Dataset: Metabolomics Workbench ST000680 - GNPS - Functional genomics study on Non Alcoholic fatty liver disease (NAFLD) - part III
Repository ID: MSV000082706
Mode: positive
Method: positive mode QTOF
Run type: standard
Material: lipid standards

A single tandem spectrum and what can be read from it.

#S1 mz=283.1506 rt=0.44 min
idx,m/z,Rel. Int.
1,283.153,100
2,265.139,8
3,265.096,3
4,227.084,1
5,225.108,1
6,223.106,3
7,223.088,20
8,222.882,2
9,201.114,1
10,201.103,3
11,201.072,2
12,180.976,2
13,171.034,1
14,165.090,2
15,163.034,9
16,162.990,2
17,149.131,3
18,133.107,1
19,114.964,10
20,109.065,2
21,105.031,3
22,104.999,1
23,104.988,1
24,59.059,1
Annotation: Mass differences fit H2O to 265.139. By mass alone: 59.059 C2H7N2+.
